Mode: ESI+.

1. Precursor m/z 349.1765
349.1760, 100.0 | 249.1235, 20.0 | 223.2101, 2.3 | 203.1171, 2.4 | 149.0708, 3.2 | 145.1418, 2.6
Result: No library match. Ranked ion formulas (unconfirmed): C18H25N2O5+ (71% of fragment height). Retention 2.5 min.

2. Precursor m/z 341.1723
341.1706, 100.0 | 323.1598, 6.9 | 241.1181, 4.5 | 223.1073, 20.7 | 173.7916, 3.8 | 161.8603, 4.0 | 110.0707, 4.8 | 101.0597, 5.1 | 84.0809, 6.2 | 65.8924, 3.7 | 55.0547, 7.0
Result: Ion formula probably C16H25N2O6+. Retention 2.6 min.
Annotated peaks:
  55.0547 C4H7+
  84.0809 C5H10N+
  101.0597 C5H9O2+
  223.1073 C11H15N2O3+
  241.1181 C11H17N2O4+
  323.1598 C16H23N2O5+ loss of H2O
  341.1706 C16H25N2O6+ precursor

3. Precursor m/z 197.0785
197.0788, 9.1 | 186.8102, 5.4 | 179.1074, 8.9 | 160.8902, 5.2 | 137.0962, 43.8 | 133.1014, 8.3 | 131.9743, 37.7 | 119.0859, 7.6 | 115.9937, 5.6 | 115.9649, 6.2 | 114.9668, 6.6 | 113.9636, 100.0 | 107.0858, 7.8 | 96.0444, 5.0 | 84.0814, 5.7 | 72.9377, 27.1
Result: Likely inorganic or metal-containing ion. This scan alone may not settle the call. Retention 2.7 min.

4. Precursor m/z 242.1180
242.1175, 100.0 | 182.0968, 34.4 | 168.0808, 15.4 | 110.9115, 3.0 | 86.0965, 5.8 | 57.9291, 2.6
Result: C15H16NO2+; most likely C15H15NO2 as [M+H]+. No structure assigned. Retention 2.5 min.
Annotated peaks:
  168.0808 C12H10N+ loss of C3H6O2
  182.0968 C13H12N+ loss of C2H4O2
  242.1175 C15H16NO2+ precursor

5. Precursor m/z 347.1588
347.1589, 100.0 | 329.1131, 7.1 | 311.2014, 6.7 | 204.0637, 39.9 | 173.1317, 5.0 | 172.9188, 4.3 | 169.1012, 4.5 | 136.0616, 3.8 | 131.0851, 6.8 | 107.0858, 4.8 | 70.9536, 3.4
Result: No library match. Formula: undetermined. By mass alone: 169.1012 C13H13+, 136.0616 C5H6N5+, 131.0851 C10H11+, 107.0858 C8H11+. Retention 3.1 min.

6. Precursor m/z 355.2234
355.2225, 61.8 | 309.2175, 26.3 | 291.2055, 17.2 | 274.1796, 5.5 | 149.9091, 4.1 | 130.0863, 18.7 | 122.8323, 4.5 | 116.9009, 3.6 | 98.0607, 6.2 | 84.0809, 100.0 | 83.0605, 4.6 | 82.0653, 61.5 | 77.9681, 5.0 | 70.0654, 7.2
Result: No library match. Ranked ion formulas (unconfirmed): C18H31N2O5+ (83% of fragment height); C19H35N2S2+ (59% of fragment height). If right, neutral C18H30N2O5, [M+H]+. Under C18H31N2O5+: main product ions: 309.2175 C17H29N2O3+, 291.2055 C17H27N2O2+, 274.1796 C17H24NO2+, 130.0863 C6H12NO2+, 98.0607 C5H8NO+, 84.0809 C5H10N+, 83.0605 C4H7N2+, 82.0653 C5H8N+, 70.0654 C4H8N+. Mass differences fit CH2O2 to 309.2175. Retention 2.6 min.

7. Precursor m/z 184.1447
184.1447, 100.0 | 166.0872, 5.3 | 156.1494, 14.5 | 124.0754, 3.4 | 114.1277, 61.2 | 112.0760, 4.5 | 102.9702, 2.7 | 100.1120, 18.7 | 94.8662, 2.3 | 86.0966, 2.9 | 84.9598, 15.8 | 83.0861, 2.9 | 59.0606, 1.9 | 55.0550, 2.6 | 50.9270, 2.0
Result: C9H18N3O+; most likely C9H17N3O as [M+H]+. No structure assigned. Class: Carboxylic acids and derivatives. Retention 2.5 min.
Structure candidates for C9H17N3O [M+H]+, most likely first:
  CCCCCC1C(=O)N=C(N)N1C (in silico) (0.16)
  not listed (0.84)
Annotated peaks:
  55.0550 C4H7+
  83.0861 C6H11+
  86.0966 C5H12N+ loss of C4H6N2O
  100.1120 C6H14N+ loss of C3H4N2O
  112.0760 C6H10NO+ loss of C3H8N2
  114.1277 C7H16N+ loss of C2H2N2O
  124.0754 C7H10NO+ loss of C2H8N2
  156.1494 C8H18N3+ loss of CO
  184.1447 C9H18N3O+ precursor

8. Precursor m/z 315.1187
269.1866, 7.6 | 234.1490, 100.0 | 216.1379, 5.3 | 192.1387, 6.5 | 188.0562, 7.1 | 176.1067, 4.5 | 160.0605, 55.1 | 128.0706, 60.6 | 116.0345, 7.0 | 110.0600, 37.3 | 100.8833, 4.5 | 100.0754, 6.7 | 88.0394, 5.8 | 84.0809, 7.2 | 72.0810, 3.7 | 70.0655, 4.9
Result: Ion formula probably C13H19N2O7+. Retention 2.6 min.
Annotated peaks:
  70.0655 C4H8N+
  84.0809 C5H10N+
  88.0394 C3H6NO2+
  100.0754 C5H10NO+
  110.0600 C6H8NO+
  116.0345 C4H6NO3+
  128.0706 C6H10NO2+
  160.0605 C6H10NO4+
  176.1067 C11H14NO+
  188.0562 C7H10NO5+

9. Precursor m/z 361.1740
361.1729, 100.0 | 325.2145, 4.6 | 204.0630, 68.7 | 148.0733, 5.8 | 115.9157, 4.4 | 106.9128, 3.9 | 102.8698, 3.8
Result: Ion formula probably C17H26N2NaO5+. This scan alone may not settle the call. Retention 3.4 min.
Annotated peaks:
  148.0733 C7H11NNaO+
  204.0630 C9H11NNaO3+
  361.1729 C17H26N2NaO5+ precursor

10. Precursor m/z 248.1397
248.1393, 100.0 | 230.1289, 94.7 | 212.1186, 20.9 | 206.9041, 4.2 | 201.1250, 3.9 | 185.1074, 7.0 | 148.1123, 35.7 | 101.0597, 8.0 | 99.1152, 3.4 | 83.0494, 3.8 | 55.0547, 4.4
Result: Ion formula probably C13H18N3O2+. This scan alone may not settle the call. Retention 2.8 min.
Annotated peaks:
  55.0547 C4H7+
  83.0494 C5H7O+
  101.0597 C5H9O2+
  148.1123 C10H14N+
  185.1074 C12H13N2+ loss of CH5NO2
  212.1186 C13H14N3+ loss of 2 H2O
  230.1289 C13H16N3O+ loss of H2O
  248.1393 C13H18N3O2+ precursor

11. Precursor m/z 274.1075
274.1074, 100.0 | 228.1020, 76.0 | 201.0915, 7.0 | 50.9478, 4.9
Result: Ion formula probably C15H16NO4+. Retention 2.6 min.
Annotated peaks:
  201.0915 C13H13O2+ loss of C2H3NO2
  228.1020 C14H14NO2+ loss of CH2O2
  274.1074 C15H16NO4+ precursor

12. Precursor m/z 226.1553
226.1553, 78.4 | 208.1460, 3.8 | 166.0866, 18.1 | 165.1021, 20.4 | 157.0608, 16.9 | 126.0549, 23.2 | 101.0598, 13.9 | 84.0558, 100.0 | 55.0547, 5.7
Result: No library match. Ranked ion formulas (unconfirmed): C11H20N3O2+ (80% of fragment height). If right, neutral C11H19N3O2, [M+H]+. Under C11H20N3O2+: main product ions: 166.0866 C9H12NO2+, 165.1021 C9H13N2O+, 126.0549 C6H8NO2+, 101.0598 C5H9O2+, 84.0558 C3H6N3+, 55.0547 C4H7+. Retention 2.8 min.

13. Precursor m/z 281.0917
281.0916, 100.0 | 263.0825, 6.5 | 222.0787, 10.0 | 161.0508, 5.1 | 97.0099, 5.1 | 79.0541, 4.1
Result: Ion formula probably C16H13N2O3+. This scan alone may not settle the call. Retention 2.8 min.
Annotated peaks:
  79.0541 C6H7+
  222.0787 C14H10N2O+•
  263.0825 C16H11N2O2+ loss of H2O
  281.0916 C16H13N2O3+ precursor

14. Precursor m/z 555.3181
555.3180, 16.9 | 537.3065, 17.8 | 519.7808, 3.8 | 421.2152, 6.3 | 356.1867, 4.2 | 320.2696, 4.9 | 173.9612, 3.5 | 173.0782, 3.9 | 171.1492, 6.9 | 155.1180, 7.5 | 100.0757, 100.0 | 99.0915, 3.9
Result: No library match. Formula: undetermined. Mass differences fit H2O to 537.3065. By mass alone: 171.1492 C9H19N2O+, 155.1180 C8H15N2O+, 100.0757 C5H10NO+. Retention 2.5 min.

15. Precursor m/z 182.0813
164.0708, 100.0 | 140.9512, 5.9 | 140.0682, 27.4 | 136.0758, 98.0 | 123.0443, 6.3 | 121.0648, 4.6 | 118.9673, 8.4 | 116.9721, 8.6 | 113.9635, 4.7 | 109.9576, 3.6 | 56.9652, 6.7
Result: C9H12NO3+; most likely C9H11NO3 as [M+H]+. No structure assigned. Retention 3.1 min.
Structure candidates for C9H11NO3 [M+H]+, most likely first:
  Tyrosine, NC(Cc1ccc(O)cc1)C(=O)O (0.13)
  not listed (0.87)
Annotated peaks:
  121.0648 C8H9O+ loss of CH3NO2
  123.0443 C7H7O2+ loss of C2H5NO
  136.0758 C8H10NO+ loss of CH2O2
  164.0708 C9H10NO2+ loss of H2O

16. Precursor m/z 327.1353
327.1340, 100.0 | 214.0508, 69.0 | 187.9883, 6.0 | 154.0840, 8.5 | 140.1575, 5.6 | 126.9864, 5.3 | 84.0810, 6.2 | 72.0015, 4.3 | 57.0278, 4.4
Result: Ion formula probably C13H24N2NaO4S+. Retention 3.1 min.
Structure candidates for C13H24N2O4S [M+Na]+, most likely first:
  N-acetyl-methionyl-leucine, CSCCC(NC(C)=O)C(=O)NC(CC(C)C)C(=O)O (0.17)
  N-acetyl-methionyl-isoleucine, CCC(C)C(NC(=O)C(CCSC)NC(C)=O)C(=O)O (0.04)
  not listed (0.79)
Annotated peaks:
  84.0810 C5H10N+
  154.0840 C6H13NNaO2+
  214.0508 C7H13NNaO3S+
  327.1340 C13H24N2NaO4S+ precursor

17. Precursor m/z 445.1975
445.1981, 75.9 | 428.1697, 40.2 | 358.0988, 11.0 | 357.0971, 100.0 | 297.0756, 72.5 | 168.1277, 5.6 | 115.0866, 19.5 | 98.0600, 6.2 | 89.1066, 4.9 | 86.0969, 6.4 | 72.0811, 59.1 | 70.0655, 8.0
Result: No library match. Ranked ion formulas (unconfirmed): C23H29N2O7+ (89% of fragment height); C24H33N2O2S2+ (89% of fragment height); C18H34N2NaO7S+ (89% of fragment height). Under C23H29N2O7+: fragments: 428.1697 C23H26NO7+, 357.0971 C19H17O7+, 297.0756 C17H13O5+, 115.0866 C5H11N2O+, 98.0600 C5H8NO+, 89.1066 C4H13N2+, 86.0969 C5H12N+, 72.0811 C4H10N+, 70.0655 C4H8N+. Retention 2.8 min.

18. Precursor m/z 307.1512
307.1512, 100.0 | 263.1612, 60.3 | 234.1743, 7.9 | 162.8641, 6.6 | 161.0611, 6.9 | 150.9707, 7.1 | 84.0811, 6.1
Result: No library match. Formula: undetermined. Mass differences fit CO2 to 263.1612. By mass alone: 84.0811 C5H10N+. Retention 3.0 min.

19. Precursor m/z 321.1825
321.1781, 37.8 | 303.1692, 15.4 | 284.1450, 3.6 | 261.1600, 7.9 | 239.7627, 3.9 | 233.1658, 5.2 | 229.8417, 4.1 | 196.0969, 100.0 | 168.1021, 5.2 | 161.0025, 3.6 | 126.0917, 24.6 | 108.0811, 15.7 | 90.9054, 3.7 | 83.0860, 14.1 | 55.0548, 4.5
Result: Ion formula probably C17H25N2O4+. Retention 3.2 min.
Annotated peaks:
  55.0548 C4H7+
  83.0860 C6H11+
  108.0811 C7H10N+
  126.0917 C7H12NO+
  168.1021 C9H14NO2+
  196.0969 C10H14NO3+
  233.1658 C14H21N2O+ loss of C3H4O3
  261.1600 C15H21N2O2+ loss of C2H4O2
  303.1692 C17H23N2O3+ loss of H2O
  321.1781 C17H25N2O4+ precursor

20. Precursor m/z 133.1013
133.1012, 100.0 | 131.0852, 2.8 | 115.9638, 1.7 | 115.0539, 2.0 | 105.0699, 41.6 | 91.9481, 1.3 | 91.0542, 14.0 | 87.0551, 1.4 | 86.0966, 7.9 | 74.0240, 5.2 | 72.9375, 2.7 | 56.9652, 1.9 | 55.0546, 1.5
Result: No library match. Formula: undetermined. Mass differences fit C2H4 to 105.0699, C3H6 to 91.0542. By mass alone: 131.0852 C10H11+, 105.0699 C8H9+, 91.0542 C7H7+. Retention 2.6 min.

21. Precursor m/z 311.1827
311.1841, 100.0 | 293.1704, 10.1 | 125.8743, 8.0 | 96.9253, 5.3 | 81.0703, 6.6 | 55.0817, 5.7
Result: Ion formula probably C15H28NaO5+. This scan alone may not settle the call. Retention 3.0 min.

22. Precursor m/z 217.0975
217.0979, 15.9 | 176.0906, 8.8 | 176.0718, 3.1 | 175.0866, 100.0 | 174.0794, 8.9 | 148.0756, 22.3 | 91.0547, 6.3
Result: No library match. Ranked ion formulas (unconfirmed): C12H13N2O2+ (69% of fragment height). If right, neutral C12H12N2O2, [M+H]+. Under C12H13N2O2+: fragments: 175.0866 C10H11N2O+, 148.0756 C9H10NO+, 91.0547 C7H7+. Mass differences fit C2H2O to 175.0866. Retention 2.8 min.

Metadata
Source: Rattus norvegicus
Acquired on: Q Exactive
Study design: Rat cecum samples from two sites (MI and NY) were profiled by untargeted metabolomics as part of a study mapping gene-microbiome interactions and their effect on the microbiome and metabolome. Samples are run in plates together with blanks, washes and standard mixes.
Setting: site MI
Method: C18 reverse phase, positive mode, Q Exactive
Material: cecum
Extract: 50% MeOH
Title: CMI - SEED - Cecum Metabolomics
MassIVE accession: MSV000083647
